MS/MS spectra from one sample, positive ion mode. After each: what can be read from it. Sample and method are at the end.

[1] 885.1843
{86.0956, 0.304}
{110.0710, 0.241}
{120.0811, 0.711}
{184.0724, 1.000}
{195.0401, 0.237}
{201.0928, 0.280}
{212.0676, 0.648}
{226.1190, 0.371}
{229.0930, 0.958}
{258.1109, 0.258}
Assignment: Fragments with one fitting formula: 120.0811 C8H10N+, 110.0710 C5H8N3+. Often a marker: 120.0811 (phenylalanine immonium), 110.0710 (histidine immonium); isomers are possible. No confident formula. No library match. It comes off at 255 s.

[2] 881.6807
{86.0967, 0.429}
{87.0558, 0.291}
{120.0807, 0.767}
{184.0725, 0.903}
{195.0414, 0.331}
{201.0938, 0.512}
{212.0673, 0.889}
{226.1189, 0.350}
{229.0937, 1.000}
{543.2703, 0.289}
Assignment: Fragments with one fitting formula: 120.0807 C8H10N+, 87.0558 C3H7N2O+, 86.0967 C5H12N+. Often a marker: 120.0807 (phenylalanine immonium); isomers are possible. No confident formula. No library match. It comes off at 256 s.

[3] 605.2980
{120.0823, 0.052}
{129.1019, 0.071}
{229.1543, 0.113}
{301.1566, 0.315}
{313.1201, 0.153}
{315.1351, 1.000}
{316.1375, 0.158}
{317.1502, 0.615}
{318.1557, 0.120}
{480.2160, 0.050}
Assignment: C33H41N4O7+; most likely C33H40N4O7 as [M+H]+. No structure assigned. Class: Tetrapyrroles and derivatives. Confidence 0.78. It comes off at 256 s.
Annotated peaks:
317.1502 C17H21N2O4+
315.1351 C17H19N2O4+
229.1543 C11H21N2O3+
129.1019 C6H13N2O+

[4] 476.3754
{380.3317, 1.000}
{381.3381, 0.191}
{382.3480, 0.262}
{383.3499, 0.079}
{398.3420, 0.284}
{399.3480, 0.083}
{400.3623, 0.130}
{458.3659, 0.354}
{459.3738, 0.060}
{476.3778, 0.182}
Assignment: Composition C29H50NO4+; not identified further. This scan alone may not settle the call. Confidence 0.95. It comes off at 264 s.
Annotated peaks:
476.3778 precursor
398.3420 C27H44NO+
382.3480 C27H44N+
380.3317 C27H42N+

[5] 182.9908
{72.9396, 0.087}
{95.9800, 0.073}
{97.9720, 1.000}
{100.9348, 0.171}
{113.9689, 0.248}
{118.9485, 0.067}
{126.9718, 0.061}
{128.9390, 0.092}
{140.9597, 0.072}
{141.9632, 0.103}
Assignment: Likely inorganic or metal-containing ion. Confidence 0.80. It comes off at 751 s.

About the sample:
Organism: Homo sapiens
Mass spectrometer: maXis
Preparation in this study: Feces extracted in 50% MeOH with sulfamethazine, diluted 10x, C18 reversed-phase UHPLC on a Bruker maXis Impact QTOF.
Material: feces
Clinical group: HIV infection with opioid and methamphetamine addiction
Treatment: with buffer
Extract: 50% methanol
Method: C18 RP-UHPLC, Bruker maXis Impact
Study: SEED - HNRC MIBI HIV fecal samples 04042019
Tags: CMI, SEED, HIV, fecal, Human
